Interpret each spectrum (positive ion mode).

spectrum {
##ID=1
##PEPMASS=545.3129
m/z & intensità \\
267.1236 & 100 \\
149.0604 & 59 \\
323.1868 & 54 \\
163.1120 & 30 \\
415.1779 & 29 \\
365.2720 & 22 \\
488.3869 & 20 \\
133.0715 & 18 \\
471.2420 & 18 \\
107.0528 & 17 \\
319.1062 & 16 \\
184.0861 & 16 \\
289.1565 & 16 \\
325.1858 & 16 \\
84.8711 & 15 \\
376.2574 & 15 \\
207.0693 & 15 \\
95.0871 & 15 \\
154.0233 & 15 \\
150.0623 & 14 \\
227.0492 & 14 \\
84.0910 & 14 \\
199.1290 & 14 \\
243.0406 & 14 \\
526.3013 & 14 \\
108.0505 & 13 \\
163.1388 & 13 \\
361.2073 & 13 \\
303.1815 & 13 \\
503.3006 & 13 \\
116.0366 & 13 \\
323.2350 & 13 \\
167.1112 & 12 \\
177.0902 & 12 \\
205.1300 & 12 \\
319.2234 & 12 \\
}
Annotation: Tentative composition C31H45O8+. RT = 8.5 min

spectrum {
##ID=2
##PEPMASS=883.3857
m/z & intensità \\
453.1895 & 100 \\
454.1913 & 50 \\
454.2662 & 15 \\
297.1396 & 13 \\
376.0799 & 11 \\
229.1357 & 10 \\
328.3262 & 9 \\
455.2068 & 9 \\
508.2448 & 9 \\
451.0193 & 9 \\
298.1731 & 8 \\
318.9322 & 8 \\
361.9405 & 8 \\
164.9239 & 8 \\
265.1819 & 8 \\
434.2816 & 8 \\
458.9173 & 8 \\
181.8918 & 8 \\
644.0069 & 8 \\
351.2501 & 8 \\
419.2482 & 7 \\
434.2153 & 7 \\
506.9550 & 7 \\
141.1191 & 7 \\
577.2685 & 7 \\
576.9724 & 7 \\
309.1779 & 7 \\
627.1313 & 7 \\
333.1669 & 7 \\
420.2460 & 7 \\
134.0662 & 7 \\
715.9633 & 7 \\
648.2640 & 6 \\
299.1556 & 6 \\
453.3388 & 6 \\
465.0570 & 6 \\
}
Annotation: Tentative composition C48H49F2N10O5+. RT = 5.8 min

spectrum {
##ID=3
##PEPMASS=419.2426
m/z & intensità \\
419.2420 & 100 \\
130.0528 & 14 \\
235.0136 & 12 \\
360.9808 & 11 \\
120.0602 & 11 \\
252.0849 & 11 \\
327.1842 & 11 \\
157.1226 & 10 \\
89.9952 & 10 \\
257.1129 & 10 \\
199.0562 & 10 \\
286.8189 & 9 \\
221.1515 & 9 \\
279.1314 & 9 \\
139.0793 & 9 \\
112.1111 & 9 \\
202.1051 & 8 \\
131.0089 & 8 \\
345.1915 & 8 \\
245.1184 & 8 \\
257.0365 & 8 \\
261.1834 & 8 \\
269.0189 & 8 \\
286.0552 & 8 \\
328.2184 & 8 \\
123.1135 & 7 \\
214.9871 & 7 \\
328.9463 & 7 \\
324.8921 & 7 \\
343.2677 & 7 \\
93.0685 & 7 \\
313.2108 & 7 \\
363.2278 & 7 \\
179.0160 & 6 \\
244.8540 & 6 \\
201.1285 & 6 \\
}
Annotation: Tentative composition C22H36NaO6+. This ion alone may not settle the call. RT = 5.8 min

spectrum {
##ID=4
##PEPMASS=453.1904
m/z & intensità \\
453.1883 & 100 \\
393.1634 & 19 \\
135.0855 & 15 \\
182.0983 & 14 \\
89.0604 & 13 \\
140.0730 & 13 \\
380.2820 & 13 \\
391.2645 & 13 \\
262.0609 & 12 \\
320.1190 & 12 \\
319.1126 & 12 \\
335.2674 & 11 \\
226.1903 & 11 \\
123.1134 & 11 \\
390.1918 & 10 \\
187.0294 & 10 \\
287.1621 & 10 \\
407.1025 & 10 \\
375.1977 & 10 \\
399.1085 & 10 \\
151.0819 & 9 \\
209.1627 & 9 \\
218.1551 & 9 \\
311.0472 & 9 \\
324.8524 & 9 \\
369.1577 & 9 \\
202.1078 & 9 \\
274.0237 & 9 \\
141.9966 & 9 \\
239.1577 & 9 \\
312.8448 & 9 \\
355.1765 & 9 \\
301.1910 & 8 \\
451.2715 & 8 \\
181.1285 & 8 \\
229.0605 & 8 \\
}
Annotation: Tentative composition C24H30NaO7+. This scan alone may not settle the call. RT = 5.8 min

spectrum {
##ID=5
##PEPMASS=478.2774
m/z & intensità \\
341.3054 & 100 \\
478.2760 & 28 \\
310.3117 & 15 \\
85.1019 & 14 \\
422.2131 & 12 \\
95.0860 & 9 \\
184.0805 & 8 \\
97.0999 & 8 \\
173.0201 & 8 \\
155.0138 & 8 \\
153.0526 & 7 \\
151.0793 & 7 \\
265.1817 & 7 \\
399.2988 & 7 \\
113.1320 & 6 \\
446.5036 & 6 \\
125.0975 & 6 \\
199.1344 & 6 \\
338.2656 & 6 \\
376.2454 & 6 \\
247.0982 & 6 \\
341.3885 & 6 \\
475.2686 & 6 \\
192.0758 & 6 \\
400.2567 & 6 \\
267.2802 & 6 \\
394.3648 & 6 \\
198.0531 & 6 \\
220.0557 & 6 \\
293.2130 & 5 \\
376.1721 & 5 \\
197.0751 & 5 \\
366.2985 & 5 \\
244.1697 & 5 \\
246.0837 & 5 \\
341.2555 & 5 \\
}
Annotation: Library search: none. Candidate ion formulas, none certain: C24H41NNaO7+ (score 0.14, explains 88%). Precursor loses C4H8 to 422.2131. Fragments with one fitting formula: 125.0975 C8H13O+, 113.1320 C8H17+, 97.0999 C7H13+, 95.0860 C7H11+, 85.1019 C6H13+. RT = 7.3 min

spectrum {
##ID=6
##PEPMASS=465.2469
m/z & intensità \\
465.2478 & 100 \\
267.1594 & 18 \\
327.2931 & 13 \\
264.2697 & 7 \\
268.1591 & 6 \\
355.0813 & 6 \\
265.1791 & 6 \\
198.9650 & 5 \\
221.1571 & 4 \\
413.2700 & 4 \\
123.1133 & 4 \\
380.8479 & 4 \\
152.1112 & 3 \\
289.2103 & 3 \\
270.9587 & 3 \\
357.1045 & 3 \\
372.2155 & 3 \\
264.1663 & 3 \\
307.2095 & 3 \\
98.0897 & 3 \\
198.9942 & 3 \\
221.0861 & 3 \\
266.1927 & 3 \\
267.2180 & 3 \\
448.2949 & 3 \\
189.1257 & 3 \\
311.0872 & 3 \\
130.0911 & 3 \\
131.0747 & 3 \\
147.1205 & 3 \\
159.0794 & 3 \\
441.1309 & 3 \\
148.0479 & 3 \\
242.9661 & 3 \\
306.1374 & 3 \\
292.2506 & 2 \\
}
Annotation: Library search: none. No confident formula. RT = 7.0 min

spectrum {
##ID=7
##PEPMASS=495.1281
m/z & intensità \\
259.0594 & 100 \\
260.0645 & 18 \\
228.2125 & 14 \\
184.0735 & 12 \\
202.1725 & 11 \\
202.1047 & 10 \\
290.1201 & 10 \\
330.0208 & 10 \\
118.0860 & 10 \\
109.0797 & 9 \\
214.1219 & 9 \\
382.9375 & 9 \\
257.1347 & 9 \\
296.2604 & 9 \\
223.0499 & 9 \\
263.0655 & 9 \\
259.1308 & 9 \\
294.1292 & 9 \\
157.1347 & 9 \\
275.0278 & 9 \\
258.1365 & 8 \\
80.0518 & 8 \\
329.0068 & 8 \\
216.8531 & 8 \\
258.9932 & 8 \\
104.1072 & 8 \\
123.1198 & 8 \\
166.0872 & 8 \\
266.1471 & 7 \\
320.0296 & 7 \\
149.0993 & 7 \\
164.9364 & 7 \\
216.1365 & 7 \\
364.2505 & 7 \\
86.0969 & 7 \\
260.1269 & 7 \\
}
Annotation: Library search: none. No confident formula. Fragments with one fitting formula: 157.1347 C8H17N2O+, 118.0860 C5H12NO2+, 104.1072 C5H14NO+, 86.0969 C5H12N+. RT = 4.4 min

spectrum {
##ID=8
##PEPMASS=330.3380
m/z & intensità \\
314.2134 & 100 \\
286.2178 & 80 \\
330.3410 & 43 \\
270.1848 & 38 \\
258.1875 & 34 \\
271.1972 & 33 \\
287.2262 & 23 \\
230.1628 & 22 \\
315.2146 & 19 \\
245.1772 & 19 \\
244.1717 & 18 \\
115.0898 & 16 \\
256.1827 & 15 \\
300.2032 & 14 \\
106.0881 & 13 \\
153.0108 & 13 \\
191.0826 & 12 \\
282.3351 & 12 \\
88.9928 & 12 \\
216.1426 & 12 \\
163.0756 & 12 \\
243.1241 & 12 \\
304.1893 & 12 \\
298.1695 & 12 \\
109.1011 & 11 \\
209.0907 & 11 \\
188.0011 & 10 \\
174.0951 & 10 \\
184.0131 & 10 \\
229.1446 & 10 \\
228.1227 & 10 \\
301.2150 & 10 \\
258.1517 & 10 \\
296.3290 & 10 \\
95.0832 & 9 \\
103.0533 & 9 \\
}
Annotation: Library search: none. No confident formula. Precursor loses CH4S to 282.3351. Fragments with one fitting formula: 109.1011 C8H13+. RT = 7.1 min

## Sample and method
Study organism: Homo sapiens
Instrument: maXis
Preparation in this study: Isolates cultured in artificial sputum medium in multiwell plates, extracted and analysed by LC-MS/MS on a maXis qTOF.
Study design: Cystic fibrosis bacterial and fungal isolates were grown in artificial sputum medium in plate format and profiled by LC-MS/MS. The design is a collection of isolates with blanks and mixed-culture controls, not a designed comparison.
Sample: medium: artificial sputum medium; material: culture
Project: CF Strains ASM Media
